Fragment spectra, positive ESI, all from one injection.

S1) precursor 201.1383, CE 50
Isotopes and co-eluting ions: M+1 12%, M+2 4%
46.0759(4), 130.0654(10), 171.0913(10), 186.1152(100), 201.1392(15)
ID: Ion C13H17N2+, likely [M+H]+ of C13H16N2; structure open. Confidence 0.89. Retention time: 1.0 min.
Peaks:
  201.1392 = C13H17N2+ (precursor)
  186.1152 = C12H14N2+•
  171.0913 = C11H11N2+ loss of C2H6
  130.0654 = C9H8N+ loss of C4H9N

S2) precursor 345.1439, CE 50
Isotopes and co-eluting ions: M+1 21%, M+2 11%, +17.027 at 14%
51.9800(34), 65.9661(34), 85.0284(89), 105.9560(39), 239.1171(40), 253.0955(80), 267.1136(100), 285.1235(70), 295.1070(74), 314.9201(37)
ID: Ion formula probably C18H21N2O5+. Confidence 0.73. Retention time: 0.9 min.
Peaks:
  295.1070 = C17H15N2O3+ loss of CH6O2
  285.1235 = C16H17N2O3+ loss of C2H4O2
  267.1136 = C16H15N2O2+ loss of C2H6O3
  239.1171 = C15H15N2O+
  85.0284 = C4H5O2+
Structure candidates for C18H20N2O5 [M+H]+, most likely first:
  0.14 COC(=O)CCC1(CC(=O)O)CCCn2c1nc1ccccc1c2=O (in silico)
  0.86 not listed

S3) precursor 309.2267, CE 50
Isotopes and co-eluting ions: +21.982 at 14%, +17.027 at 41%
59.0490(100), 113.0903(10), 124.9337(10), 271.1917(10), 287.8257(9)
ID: [M+H]+ of C15H32O6; a weak lead is PPG (5), CC(O)COC(C)COC(C)COC(C)COC(C)CO or something close to it. Confidence 0.56. Retention time: 0.9 min.
Peaks:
  59.0490 = C3H7O+
Structure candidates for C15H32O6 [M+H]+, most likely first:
  0.48 PPG (5), CC(O)COC(C)COC(C)COC(C)COC(C)CO
  0.52 not listed

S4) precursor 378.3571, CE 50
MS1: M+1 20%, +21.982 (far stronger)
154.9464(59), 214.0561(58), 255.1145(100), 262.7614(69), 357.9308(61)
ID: Composition C21H48NO4+; not identified further. This scan alone may not settle the call. Much of the strong signal is not assigned to this ion. Retention time: 0.9 min.

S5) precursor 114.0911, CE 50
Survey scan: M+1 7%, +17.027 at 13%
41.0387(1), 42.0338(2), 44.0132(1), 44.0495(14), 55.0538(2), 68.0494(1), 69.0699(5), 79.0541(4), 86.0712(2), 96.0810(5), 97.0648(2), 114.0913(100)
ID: Likely Caprolactam, OC1=NCCCCC1 (C6H11NO, [M+H]+). Class: Lactams. Confidence 0.79. Retention time: 1.0 min.
Peaks:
  114.0913 = C6H12NO+ (precursor)
  97.0648 = C6H9O+ loss of NH3
  96.0810 = C6H10N+ loss of H2O
  79.0541 = C6H7+ loss of H2O + NH3
  69.0699 = C5H9+ loss of CH3NO
  68.0494 = C4H6N+ loss of C2H6O
  55.0538 = C4H7+ loss of C2H5NO
  44.0495 = C2H6N+ loss of C4H6O
  44.0132 = CH2NO+ loss of C5H10
  42.0338 = C2H4N+ loss of C4H8O
  41.0387 = C3H5+ loss of C3H7NO
Structure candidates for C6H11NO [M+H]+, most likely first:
  0.79 Caprolactam, OC1=NCCCCC1
  0.09 Cyclohexanone oxime, ON=C1CCCCC1
  0.12 not listed

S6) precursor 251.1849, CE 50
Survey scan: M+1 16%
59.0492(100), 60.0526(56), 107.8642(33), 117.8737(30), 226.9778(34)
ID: Likely Tetrapropylene glycol, CC(O)COC(C)COC(C)COC(C)CO (C12H26O5, [M+H]+). Much of the strong signal is not assigned to this ion. Retention time: 0.9 min.

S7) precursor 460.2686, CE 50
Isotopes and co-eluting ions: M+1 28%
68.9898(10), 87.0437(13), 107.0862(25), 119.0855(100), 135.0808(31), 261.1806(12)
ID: Ion formula probably C26H38NO6+. This scan alone may not settle the call. Confidence 0.70. Retention time: 1.0 min.
Peaks:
  135.0808 = C9H11O+
  119.0855 = C9H11+
  107.0862 = C8H11+
  87.0437 = C4H7O2+

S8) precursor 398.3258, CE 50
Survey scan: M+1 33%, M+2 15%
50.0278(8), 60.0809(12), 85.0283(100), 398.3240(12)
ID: Ion formula probably C23H44NO4+. Confidence 0.89. Retention time: 1.0 min.
Peaks:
  398.3240 = C23H44NO4+ (precursor)
  85.0283 = C4H5O2+
  60.0809 = C3H10N+

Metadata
Organism: Homo sapiens (uninfected)
Mass spectrometer: Thermo Orbitrap Exploris 240
Run details: material: red blood cells; dose: 41 µM; health: uninfected; time: 12 h; chromatography: HILIC; Atlantis Premier BEH Z-HILIC (100 x 2.1mm, 1.7um)
Project: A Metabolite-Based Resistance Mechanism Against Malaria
